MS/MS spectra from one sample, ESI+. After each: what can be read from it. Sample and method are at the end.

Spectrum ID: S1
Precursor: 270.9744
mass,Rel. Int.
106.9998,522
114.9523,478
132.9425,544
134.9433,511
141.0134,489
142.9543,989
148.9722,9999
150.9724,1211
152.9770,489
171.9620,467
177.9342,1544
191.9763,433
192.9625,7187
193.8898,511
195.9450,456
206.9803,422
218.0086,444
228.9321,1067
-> Likely inorganic or metal-containing ion. A better scan would help confirm this. Elutes at 0.7 min.

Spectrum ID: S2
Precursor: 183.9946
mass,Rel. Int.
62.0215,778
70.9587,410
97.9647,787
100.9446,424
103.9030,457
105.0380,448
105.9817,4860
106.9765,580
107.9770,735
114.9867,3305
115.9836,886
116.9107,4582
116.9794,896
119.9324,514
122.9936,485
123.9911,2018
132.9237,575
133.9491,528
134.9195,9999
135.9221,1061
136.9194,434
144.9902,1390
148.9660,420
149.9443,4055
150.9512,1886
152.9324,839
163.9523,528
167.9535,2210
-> Likely inorganic or metal-containing ion. Elutes at 0.8 min.

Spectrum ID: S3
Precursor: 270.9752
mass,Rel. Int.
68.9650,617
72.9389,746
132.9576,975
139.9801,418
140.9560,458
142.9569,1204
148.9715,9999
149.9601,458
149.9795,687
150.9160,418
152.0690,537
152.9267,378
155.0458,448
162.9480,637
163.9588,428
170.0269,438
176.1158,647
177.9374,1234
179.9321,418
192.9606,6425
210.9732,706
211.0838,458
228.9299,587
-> Likely inorganic or metal-containing ion. Elutes at 0.8 min.

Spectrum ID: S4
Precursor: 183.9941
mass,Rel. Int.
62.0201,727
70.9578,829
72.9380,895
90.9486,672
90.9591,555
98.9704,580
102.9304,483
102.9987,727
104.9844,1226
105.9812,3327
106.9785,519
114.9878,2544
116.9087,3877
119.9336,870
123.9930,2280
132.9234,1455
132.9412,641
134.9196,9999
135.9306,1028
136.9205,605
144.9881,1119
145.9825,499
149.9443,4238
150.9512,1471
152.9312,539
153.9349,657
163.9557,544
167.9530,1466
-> Likely inorganic or metal-containing ion. Elutes at 0.8 min.

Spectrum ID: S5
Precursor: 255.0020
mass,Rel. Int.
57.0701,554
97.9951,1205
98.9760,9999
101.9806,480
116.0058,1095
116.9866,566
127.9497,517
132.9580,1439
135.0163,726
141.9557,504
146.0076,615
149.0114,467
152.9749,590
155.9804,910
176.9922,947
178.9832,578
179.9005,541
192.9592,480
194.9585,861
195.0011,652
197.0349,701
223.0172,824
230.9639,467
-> Likely inorganic or metal-containing ion. A better scan would help confirm this. Elutes at 0.9 min.

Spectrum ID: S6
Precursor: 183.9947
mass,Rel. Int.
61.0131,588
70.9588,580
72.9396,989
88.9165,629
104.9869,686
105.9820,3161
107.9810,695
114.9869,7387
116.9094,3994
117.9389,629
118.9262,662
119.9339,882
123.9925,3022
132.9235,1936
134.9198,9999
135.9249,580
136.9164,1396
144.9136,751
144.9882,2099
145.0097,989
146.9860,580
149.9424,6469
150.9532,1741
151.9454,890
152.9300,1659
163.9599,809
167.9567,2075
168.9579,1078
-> Likely inorganic or metal-containing ion. Elutes at 1.1 min.

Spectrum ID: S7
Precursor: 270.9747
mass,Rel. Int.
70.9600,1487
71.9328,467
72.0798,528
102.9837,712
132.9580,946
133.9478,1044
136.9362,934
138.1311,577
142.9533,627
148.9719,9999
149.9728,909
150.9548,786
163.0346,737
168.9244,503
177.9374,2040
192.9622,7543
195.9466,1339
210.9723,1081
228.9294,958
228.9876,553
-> Likely inorganic or metal-containing ion. Elutes at 1.1 min.

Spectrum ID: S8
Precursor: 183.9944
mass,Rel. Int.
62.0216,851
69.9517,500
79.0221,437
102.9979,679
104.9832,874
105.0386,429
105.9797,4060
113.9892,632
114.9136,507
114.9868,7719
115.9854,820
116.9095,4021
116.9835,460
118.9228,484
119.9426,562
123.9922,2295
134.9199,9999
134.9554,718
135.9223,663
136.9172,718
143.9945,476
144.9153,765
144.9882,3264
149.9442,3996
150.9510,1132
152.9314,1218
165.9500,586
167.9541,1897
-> Likely inorganic or metal-containing ion. Elutes at 1.1 min.

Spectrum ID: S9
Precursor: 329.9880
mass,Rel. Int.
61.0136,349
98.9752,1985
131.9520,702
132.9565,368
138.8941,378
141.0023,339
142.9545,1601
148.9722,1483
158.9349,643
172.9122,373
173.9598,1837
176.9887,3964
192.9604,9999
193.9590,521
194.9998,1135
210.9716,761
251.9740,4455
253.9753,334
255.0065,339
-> Likely inorganic or metal-containing ion. Elutes at 1.2 min.

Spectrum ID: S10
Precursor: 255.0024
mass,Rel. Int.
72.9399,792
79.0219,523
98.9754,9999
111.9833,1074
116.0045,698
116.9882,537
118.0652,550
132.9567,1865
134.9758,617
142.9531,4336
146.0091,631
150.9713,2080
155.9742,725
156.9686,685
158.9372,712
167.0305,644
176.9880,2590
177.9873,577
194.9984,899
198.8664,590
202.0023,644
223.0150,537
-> Likely inorganic or metal-containing ion. Elutes at 1.3 min.

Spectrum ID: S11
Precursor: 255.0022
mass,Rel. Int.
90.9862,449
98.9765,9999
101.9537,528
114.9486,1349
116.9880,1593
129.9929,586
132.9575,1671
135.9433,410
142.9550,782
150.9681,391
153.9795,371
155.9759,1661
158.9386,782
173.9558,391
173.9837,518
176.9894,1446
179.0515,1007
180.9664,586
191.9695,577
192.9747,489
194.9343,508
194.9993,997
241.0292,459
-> Likely inorganic or metal-containing ion. Elutes at 1.3 min.

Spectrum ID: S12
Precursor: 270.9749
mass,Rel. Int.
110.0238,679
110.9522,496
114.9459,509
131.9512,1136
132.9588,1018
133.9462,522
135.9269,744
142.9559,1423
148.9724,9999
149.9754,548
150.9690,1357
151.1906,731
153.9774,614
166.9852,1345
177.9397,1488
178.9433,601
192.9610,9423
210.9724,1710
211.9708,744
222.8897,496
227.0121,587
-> Likely inorganic or metal-containing ion. Elutes at 1.4 min.

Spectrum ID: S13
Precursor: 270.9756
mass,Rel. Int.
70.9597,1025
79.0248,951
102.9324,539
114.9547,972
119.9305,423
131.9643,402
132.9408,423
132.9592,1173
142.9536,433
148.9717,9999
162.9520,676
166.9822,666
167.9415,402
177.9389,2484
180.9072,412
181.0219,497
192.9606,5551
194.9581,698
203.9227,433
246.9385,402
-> Likely inorganic or metal-containing ion. Elutes at 1.4 min.

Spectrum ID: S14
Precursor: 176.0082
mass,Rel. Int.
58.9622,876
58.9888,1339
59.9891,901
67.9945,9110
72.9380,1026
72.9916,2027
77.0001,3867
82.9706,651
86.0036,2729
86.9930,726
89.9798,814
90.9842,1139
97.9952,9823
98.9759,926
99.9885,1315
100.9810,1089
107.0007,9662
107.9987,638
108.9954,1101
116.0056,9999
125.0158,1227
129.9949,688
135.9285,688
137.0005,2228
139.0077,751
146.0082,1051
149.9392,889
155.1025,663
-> Formula: undetermined. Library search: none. Elutes at 1.4 min.

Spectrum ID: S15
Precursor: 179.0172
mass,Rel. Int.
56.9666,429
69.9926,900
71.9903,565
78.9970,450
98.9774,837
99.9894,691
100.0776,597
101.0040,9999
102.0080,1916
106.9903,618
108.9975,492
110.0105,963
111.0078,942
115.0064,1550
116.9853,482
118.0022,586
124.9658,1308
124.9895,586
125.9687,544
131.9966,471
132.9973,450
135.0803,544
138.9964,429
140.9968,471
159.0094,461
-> Formula: undetermined. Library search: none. Elutes at 1.5 min.

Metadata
Instrument: impact
Sample: time: 72 h; run type: standard; material: PA mix standards: phenazines, quinolones, homoserine lactones, rhamnolipids; setting: static 24-well plate, 37 C
Project: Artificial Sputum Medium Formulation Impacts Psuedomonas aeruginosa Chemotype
